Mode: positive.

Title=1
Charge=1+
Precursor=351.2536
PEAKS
259.2056; 100% [C18H27O+ (loss of C3H8O3)]
230.1401; 74%
133.1012; 58% [C10H13+]
107.0855; 53% [C8H11+]
147.1169; 52% [C11H15+]
105.0700; 51% [C8H9+]
135.1169; 51% [C10H15+]
93.0700; 51% [C7H9+]
351.2540; 50% [C21H35O4+ (precursor)]
161.1326; 47% [C12H17+]
Result: Likely the lipid MG 18:4 (C21H34O4, [M+H]+). Retention time: 4.3 min.

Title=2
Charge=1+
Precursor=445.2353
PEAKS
333.2422; 100% [C21H33O3+]
241.1951; 57% [C18H25+]
112.9998; 51% [CH6O4P+]
259.2053; 49% [C18H27O+]
105.0699; 39% [C8H9+]
161.1328; 33% [C12H17+]
334.2455; 29%
81.0701; 25% [C6H9+]
119.0854; 22% [C9H11+]
147.1168; 21% [C11H15+]
Result: Likely formula C22H37O7P ([M+H]+, ion C22H38O7P+). Retention time: 4.3 min.
Possible structures for C22H37O7P [M+H]+ (probability): CCC=CCC=CCC=CCC=CCCCCC(=O)OCC(O)COP(=O)(O)OC (in silico) (0.08) | CCC=CCC=CCC=CCC=CCCCCC(=O)OC(CO)COP(=O)(O)OC (in silico) (0.03) | something else (0.89)

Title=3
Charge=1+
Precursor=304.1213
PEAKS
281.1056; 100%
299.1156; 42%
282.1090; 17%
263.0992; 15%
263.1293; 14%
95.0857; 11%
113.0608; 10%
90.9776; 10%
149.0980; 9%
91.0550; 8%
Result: By mass alone: 95.0857 C7H11+. Retention time: 4.3 min.

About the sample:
Source: Zea mays with Bacillus subtilis
Mass spectrometer: Q-Exactive
Preparation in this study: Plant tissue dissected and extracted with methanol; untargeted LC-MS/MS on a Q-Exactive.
Material: corn plant tissue
Treatment: Bacillus subtilis inoculation
Extract: methanol
Data set: Corn-Bacillus Interaction V
